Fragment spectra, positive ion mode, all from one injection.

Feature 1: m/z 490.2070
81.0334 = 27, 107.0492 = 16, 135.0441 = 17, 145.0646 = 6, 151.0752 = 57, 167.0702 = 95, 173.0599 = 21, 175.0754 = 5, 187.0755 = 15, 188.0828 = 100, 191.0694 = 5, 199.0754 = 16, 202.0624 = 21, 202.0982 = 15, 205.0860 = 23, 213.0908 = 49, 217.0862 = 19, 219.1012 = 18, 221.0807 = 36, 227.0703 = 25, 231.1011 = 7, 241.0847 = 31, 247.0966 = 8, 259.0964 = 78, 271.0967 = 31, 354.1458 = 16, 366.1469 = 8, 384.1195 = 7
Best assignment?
Reads as calcium adduct ion (CaC16H39N4O8Cl+). RT = 605 s

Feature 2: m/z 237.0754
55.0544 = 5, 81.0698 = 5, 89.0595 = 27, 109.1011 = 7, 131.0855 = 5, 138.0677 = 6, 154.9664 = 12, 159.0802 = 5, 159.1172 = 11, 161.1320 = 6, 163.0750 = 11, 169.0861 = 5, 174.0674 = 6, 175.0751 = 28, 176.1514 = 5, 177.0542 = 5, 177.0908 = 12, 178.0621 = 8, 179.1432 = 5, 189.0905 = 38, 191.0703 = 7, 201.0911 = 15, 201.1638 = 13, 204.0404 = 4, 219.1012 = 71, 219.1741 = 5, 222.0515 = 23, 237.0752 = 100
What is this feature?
Ion formula probably C12H13O5+. RT = 587 s

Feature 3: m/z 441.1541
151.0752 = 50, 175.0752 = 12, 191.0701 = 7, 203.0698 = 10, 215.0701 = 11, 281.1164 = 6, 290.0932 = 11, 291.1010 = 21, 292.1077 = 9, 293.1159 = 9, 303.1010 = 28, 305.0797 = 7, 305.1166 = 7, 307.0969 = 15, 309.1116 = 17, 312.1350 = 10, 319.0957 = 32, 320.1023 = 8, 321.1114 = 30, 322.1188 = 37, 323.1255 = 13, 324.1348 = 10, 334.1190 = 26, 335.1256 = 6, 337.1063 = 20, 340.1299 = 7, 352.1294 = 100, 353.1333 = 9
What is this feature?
Ion formula probably C24H25O8+. This scan alone may not settle the call. RT = 608 s.
Peak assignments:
m/z 151.0752 C9H11O2+
m/z 175.0752 C11H11O2+
m/z 191.0701 C11H11O3+
m/z 203.0698 C12H11O3+
m/z 215.0701 C13H11O3+
m/z 281.1164 C18H17O3+
m/z 290.0932 C19H14O3+•
m/z 291.1010 C19H15O3+
m/z 293.1159 C19H17O3+
m/z 303.1010 C20H15O3+
m/z 305.0797 C19H13O4+
m/z 305.1166 C20H17O3+
m/z 307.0969 C19H15O4+
m/z 309.1116 C19H17O4+
m/z 319.0957 C20H15O4+
m/z 321.1114 C20H17O4+
m/z 322.1188 C20H18O4+•
m/z 324.1348 C20H20O4+•
m/z 334.1190 C21H18O4+•
m/z 337.1063 C20H17O5+
m/z 352.1294 C21H20O5+•

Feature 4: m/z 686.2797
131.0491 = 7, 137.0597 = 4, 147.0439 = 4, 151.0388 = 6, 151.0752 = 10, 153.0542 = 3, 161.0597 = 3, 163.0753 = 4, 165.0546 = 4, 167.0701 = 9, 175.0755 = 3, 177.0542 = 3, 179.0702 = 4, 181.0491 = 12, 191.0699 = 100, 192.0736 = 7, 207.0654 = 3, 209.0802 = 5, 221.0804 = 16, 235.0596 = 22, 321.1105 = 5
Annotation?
Tentative formulas, best first: C35H44NO13+, score 0.53. Top candidate: [M+NH4]+ of C35H40O13. Under C35H44NO13+: assigned ions: 321.1105 C20H17O4+, 235.0596 C12H11O5+, 221.0804 C12H13O4+, 209.0802 C11H13O4+, 191.0699 C11H11O3+, 181.0491 C9H9O4+, 179.0702 C10H11O3+, 167.0701 C9H11O3+, 165.0546 C9H9O3+, 151.0752 C9H11O2+, 151.0388 C8H7O3+, 137.0597 C8H9O2+, 131.0491 C9H7O+. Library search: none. RT = 604 s

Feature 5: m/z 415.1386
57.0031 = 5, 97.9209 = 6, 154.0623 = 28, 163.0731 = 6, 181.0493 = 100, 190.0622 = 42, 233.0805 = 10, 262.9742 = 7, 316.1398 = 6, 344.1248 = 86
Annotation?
Ion formula probably C22H23O8+. RT = 614 s.
Peak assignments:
m/z 154.0623 C8H10O3+•
m/z 181.0493 C9H9O4+
m/z 190.0622 C11H10O3+•
m/z 233.0805 C13H13O4+
m/z 344.1248 C19H20O6+•

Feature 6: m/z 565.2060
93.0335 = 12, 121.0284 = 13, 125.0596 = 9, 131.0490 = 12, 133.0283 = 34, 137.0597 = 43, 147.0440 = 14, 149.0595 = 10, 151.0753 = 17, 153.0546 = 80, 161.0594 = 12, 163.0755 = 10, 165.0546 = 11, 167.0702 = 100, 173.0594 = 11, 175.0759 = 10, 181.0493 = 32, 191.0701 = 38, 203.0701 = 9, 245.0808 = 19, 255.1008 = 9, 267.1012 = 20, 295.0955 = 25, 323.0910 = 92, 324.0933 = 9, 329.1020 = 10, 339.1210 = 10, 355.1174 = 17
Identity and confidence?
Ion formula probably C31H33O10+. RT = 588 s.
Peak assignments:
m/z 93.0335 C6H5O+
m/z 121.0284 C7H5O2+
m/z 125.0596 C7H9O2+
m/z 131.0490 C9H7O+
m/z 133.0283 C8H5O2+
m/z 137.0597 C8H9O2+
m/z 147.0440 C9H7O2+
m/z 149.0595 C9H9O2+
m/z 151.0753 C9H11O2+
m/z 153.0546 C8H9O3+
m/z 161.0594 C10H9O2+
m/z 163.0755 C10H11O2+
m/z 165.0546 C9H9O3+
m/z 167.0702 C9H11O3+
m/z 173.0594 C11H9O2+
m/z 175.0759 C11H11O2+
m/z 181.0493 C9H9O4+
m/z 191.0701 C11H11O3+
m/z 203.0701 C12H11O3+
m/z 245.0808 C14H13O4+
m/z 255.1008 C16H15O3+
m/z 267.1012 C17H15O3+
m/z 295.0955 C18H15O4+
m/z 323.0910 C19H15O5+
m/z 329.1020 C18H17O6+
m/z 339.1210 C20H19O5+
m/z 355.1174 C20H19O6+

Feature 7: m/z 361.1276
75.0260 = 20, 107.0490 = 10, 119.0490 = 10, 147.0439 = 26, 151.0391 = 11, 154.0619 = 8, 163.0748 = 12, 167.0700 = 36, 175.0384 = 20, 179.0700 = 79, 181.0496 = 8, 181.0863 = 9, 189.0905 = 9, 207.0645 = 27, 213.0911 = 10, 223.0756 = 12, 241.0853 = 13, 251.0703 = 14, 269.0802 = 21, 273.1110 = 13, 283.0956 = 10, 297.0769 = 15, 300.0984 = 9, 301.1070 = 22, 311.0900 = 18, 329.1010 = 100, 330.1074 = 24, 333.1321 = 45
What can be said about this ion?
Ion C19H21O7+, likely [M+H]+ of C19H20O7; structure open. RT = 591 s.
Peak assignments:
m/z 107.0490 C7H7O+
m/z 119.0490 C8H7O+
m/z 147.0439 C9H7O2+
m/z 151.0391 C8H7O3+
m/z 163.0748 C10H11O2+
m/z 167.0700 C9H11O3+
m/z 175.0384 C10H7O3+
m/z 179.0700 C10H11O3+
m/z 181.0496 C9H9O4+
m/z 181.0863 C10H13O3+
m/z 189.0905 C12H13O2+
m/z 207.0645 C11H11O4+
m/z 213.0911 C14H13O2+
m/z 223.0756 C15H11O2+
m/z 241.0853 C15H13O3+
m/z 251.0703 C16H11O3+
m/z 269.0802 C16H13O4+
m/z 273.1110 C16H17O4+
m/z 283.0956 C17H15O4+
m/z 301.1070 C17H17O5+
m/z 311.0900 C18H15O5+
m/z 329.1010 C18H17O6+
m/z 333.1321 C18H21O6+

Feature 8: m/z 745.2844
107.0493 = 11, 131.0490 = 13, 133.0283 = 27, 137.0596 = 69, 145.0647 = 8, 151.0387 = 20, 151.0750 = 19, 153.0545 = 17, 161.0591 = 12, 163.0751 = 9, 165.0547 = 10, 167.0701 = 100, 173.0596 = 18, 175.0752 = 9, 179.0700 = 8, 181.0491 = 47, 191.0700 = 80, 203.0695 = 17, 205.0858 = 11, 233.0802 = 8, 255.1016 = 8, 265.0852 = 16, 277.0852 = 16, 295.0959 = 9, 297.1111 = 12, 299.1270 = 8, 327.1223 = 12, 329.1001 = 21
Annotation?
Tentative formulas, best first: C41H45O13+, score 0.57; C29H49N2O20+, score 0.09. Top candidate: [M+H]+ of C41H44O13. Under C41H45O13+: fragments: 329.1001 C18H17O6+, 327.1223 C19H19O5+, 299.1270 C18H19O4+, 297.1111 C18H17O4+, 295.0959 C18H15O4+, 277.0852 C18H13O3+, 265.0852 C17H13O3+, 255.1016 C16H15O3+, 233.0802 C13H13O4+, 205.0858 C12H13O3+, 203.0695 C12H11O3+, 191.0700 C11H11O3+, 181.0491 C9H9O4+, 179.0700 C10H11O3+, 175.0752 C11H11O2+, 173.0596 C11H9O2+, 167.0701 C9H11O3+, 165.0547 C9H9O3+, 163.0751 C10H11O2+, 161.0591 C10H9O2+, 153.0545 C8H9O3+, 151.0750 C9H11O2+, 151.0387 C8H7O3+, 145.0647 C10H9O+, 137.0596 C8H9O2+, 133.0283 C8H5O2+, 131.0490 C9H7O+, 107.0493 C7H7O+. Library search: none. RT = 591 s

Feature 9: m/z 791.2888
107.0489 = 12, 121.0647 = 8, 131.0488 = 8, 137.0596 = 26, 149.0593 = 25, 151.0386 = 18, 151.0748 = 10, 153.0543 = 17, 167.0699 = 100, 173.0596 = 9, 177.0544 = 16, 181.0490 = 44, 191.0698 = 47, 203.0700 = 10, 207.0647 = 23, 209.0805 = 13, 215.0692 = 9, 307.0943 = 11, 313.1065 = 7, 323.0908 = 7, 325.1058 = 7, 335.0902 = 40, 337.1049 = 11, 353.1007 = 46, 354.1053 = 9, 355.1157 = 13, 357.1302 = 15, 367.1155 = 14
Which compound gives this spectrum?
Ion formula probably C42H47O15+. RT = 594 s.
Peak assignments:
m/z 107.0489 C7H7O+
m/z 121.0647 C8H9O+
m/z 131.0488 C9H7O+
m/z 137.0596 C8H9O2+
m/z 149.0593 C9H9O2+
m/z 151.0386 C8H7O3+
m/z 151.0748 C9H11O2+
m/z 153.0543 C8H9O3+
m/z 167.0699 C9H11O3+
m/z 173.0596 C11H9O2+
m/z 177.0544 C10H9O3+
m/z 181.0490 C9H9O4+
m/z 191.0698 C11H11O3+
m/z 203.0700 C12H11O3+
m/z 207.0647 C11H11O4+
m/z 209.0805 C11H13O4+
m/z 215.0692 C13H11O3+
m/z 313.1065 C18H17O5+
m/z 323.0908 C19H15O5+
m/z 325.1058 C19H17O5+
m/z 335.0902 C20H15O5+
m/z 353.1007 C20H17O6+
m/z 355.1157 C20H19O6+
m/z 367.1155 C21H19O6+

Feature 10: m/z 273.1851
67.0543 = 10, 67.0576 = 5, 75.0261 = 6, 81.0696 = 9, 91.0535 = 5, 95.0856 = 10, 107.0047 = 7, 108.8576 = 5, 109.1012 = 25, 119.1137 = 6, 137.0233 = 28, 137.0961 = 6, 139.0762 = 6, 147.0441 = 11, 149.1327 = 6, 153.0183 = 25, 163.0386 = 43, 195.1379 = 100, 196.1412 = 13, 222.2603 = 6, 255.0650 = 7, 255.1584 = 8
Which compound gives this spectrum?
Ion formula probably C18H25O2+. RT = 614 s.
Peak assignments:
m/z 67.0543 C5H7+
m/z 81.0696 C6H9+
m/z 91.0535 C7H7+
m/z 95.0856 C7H11+
m/z 109.1012 C8H13+
m/z 137.0961 C9H13O+
m/z 139.0762 C8H11O2+
m/z 147.0441 C9H7O2+
m/z 149.1327 C11H17+
m/z 195.1379 C12H19O2+
Candidates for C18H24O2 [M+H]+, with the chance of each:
Linalyl phenylacetate, C=CC(C)(CCC=C(C)C)OC(=O)Cc1ccccc1 16%
Geranyl phenylacetate, CC(C)=CCCC(C)=CCOC(=O)Cc1ccccc1 5%
other 79%

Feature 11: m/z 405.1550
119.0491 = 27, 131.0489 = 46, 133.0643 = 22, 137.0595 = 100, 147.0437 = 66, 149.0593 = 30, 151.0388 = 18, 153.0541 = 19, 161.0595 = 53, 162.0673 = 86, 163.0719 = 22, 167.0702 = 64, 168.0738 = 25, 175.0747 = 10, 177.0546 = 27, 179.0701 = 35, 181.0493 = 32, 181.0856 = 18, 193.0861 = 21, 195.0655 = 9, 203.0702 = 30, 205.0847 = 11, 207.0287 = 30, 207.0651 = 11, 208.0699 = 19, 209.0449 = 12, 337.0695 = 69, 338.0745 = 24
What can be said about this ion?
Reads as calcium adduct ion (CaC15H29N2O8+). RT = 590 s

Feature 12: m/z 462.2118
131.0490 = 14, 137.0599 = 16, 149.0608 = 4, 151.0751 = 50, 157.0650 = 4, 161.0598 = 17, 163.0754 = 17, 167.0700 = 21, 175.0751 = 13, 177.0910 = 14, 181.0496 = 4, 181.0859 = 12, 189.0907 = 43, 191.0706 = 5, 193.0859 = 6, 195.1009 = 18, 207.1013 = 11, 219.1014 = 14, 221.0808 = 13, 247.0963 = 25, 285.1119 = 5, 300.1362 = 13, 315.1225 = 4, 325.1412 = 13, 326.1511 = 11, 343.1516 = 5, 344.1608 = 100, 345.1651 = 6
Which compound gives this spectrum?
Ion C24H32NO8+, likely [M+NH4]+ of C24H28O8; structure open. RT = 596 s.
Peak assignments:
m/z 131.0490 C9H7O+
m/z 137.0599 C8H9O2+
m/z 151.0751 C9H11O2+
m/z 161.0598 C10H9O2+
m/z 163.0754 C10H11O2+
m/z 167.0700 C9H11O3+
m/z 175.0751 C11H11O2+
m/z 177.0910 C11H13O2+
m/z 181.0496 C9H9O4+
m/z 181.0859 C10H13O3+
m/z 189.0907 C12H13O2+
m/z 191.0706 C11H11O3+
m/z 193.0859 C11H13O3+
m/z 195.1009 C11H15O3+
m/z 207.1013 C12H15O3+
m/z 219.1014 C13H15O3+
m/z 221.0808 C12H13O4+
m/z 247.0963 C14H15O4+
m/z 285.1119 C17H17O4+
m/z 300.1362 C18H20O4+•
m/z 315.1225 C18H19O5+
m/z 326.1511 C20H22O4+•
m/z 344.1608 C20H24O5+•

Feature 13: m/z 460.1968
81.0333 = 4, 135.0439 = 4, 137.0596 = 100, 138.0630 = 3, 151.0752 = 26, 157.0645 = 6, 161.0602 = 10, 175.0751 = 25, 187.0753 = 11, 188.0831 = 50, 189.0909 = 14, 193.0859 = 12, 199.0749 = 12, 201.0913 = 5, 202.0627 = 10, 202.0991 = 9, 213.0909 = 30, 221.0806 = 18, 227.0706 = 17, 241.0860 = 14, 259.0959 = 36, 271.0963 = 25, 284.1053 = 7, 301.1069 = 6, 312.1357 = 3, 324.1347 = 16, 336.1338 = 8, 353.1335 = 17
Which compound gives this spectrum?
Tentative formulas, best first: C24H30NO8+, score 0.87. Under C24H30NO8+: fragments: 301.1069 C17H17O5+, 271.0963 C16H15O4+, 259.0959 C15H15O4+, 241.0860 C15H13O3+, 227.0706 C14H11O3+, 221.0806 C12H13O4+, 213.0909 C14H13O2+, 201.0913 C13H13O2+, 199.0749 C13H11O2+, 193.0859 C11H13O3+, 189.0909 C12H13O2+, 187.0753 C12H11O2+, 175.0751 C11H11O2+, 161.0602 C10H9O2+, 157.0645 C11H9O+, 151.0752 C9H11O2+, 137.0596 C8H9O2+. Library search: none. RT = 609 s

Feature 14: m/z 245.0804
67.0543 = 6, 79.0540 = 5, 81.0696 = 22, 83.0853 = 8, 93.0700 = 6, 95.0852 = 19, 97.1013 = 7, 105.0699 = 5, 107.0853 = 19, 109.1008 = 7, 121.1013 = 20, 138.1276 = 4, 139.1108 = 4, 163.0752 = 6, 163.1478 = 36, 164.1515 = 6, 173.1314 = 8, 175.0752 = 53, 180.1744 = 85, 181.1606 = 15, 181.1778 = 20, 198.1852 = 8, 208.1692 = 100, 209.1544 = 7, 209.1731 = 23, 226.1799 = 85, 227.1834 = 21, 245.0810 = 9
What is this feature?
Ion formula C14H13O4+; adduct and structure open. This scan alone may not settle the call. Much of the strong signal is not assigned to this ion. RT = 601 s

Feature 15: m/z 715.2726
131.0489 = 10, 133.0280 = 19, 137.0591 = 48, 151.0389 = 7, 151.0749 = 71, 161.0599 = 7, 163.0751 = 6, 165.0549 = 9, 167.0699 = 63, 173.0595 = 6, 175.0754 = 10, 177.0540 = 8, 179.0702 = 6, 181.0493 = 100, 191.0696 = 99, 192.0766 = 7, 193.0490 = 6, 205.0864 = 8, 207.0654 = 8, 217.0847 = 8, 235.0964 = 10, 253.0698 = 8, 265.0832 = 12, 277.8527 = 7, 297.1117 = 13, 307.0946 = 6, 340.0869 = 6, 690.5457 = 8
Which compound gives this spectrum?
Tentative formulas, best first: C40H43O12+, score 0.21; C33H48O15P+, score 0.16. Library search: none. RT = 592 s

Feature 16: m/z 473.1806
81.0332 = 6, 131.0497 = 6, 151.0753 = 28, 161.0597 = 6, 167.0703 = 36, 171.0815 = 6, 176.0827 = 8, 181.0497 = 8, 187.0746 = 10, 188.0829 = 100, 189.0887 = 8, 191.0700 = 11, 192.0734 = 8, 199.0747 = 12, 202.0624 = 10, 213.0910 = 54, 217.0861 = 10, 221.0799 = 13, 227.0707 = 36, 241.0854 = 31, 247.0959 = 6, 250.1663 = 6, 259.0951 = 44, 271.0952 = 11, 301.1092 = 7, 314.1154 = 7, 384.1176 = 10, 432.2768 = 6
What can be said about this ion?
Ion C25H29O9+, likely [M+H]+ of C25H28O9; structure open. RT = 607 s.
Peak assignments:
m/z 81.0332 C5H5O+
m/z 131.0497 C9H7O+
m/z 151.0753 C9H11O2+
m/z 161.0597 C10H9O2+
m/z 167.0703 C9H11O3+
m/z 181.0497 C9H9O4+
m/z 187.0746 C12H11O2+
m/z 188.0829 C12H12O2+•
m/z 191.0700 C11H11O3+
m/z 199.0747 C13H11O2+
m/z 202.0624 C12H10O3+•
m/z 213.0910 C14H13O2+
m/z 217.0861 C13H13O3+
m/z 221.0799 C12H13O4+
m/z 227.0707 C14H11O3+
m/z 241.0854 C15H13O3+
m/z 247.0959 C14H15O4+
m/z 259.0951 C15H15O4+
m/z 271.0952 C16H15O4+
Candidates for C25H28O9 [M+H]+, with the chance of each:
COc1cc(C2OCC3C(c4cc(OC)c(OC(C)=O)c(OC)c4)OCC23)ccc1OC(C)=O 10%
other 90%

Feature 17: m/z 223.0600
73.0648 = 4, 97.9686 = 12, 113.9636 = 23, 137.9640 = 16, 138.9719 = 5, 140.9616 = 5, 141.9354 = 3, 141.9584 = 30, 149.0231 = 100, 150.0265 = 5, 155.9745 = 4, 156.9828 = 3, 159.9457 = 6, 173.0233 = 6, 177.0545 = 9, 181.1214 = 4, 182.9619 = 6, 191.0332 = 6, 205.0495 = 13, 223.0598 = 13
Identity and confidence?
Ion C11H11O5+, likely [M+H]+ of C11H10O5; structure open. RT = 610 s.
Peak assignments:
m/z 149.0231 C8H5O3+
m/z 177.0545 C10H9O3+
m/z 191.0332 C10H7O4+
m/z 205.0495 C11H9O4+
m/z 223.0598 precursor
Candidates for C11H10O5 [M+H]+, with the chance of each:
ethyl 2-(1,3-benzodioxol-5-yl)-2-oxoacetate, CCOC(=O)C(=O)c1ccc2c(c1)OCO2 4%
2-(2-oxopropoxycarbonyl)benzoic acid, CC(=O)COC(=O)c1ccccc1C(=O)O 4%
2-(oxiran-2-ylmethoxycarbonyl)benzoic acid, O=C(O)c1ccccc1C(=O)OCC1CO1 4%
other 88%

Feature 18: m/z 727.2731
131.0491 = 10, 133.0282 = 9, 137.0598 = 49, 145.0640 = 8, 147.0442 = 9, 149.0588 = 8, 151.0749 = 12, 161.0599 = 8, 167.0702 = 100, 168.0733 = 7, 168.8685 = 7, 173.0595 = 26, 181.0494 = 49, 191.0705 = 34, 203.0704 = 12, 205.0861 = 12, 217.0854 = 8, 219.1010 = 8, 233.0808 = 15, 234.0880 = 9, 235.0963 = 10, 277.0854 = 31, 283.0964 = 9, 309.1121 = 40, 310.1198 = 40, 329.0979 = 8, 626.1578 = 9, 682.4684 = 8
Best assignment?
Small ions: 137.0598 C8H9O2+. Tentative formulas, best first: C41H43O12+, score 0.49. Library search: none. RT = 591 s

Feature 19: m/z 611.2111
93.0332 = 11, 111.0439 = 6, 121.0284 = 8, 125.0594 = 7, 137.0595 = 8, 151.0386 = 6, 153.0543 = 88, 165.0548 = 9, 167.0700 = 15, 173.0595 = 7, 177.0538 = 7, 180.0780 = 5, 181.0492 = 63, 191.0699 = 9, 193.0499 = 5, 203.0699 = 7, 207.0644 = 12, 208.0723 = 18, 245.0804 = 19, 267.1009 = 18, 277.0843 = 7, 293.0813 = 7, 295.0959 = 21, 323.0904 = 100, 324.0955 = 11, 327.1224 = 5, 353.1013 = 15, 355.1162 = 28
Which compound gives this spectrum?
Ion C32H35O12+, likely [M+H]+ of C32H34O12; structure open. RT = 596 s.
Peak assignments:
m/z 93.0332 C6H5O+
m/z 111.0439 C6H7O2+
m/z 121.0284 C7H5O2+
m/z 125.0594 C7H9O2+
m/z 137.0595 C8H9O2+
m/z 151.0386 C8H7O3+
m/z 153.0543 C8H9O3+
m/z 165.0548 C9H9O3+
m/z 167.0700 C9H11O3+
m/z 173.0595 C11H9O2+
m/z 177.0538 C10H9O3+
m/z 181.0492 C9H9O4+
m/z 191.0699 C11H11O3+
m/z 193.0499 C10H9O4+
m/z 203.0699 C12H11O3+
m/z 207.0644 C11H11O4+
m/z 208.0723 C11H12O4+•
m/z 245.0804 C14H13O4+
m/z 267.1009 C17H15O3+
m/z 277.0843 C18H13O3+
m/z 293.0813 C18H13O4+
m/z 295.0959 C18H15O4+
m/z 323.0904 C19H15O5+
m/z 327.1224 C19H19O5+
m/z 353.1013 C20H17O6+
m/z 355.1162 C20H19O6+
Candidates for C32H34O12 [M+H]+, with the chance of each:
COc1cc(C(=O)C(CO)Oc2c(OC)cc(C3Oc4c(OC)cc(C=CC=O)cc4C3CO)cc2OC)cc(OC)c1O (in silico) 12%
other 88%

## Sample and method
Organisms in the study include: Aspergillaceae sp., Meruliaceae sp.
MS platform: Q Exactive Plus
Preparation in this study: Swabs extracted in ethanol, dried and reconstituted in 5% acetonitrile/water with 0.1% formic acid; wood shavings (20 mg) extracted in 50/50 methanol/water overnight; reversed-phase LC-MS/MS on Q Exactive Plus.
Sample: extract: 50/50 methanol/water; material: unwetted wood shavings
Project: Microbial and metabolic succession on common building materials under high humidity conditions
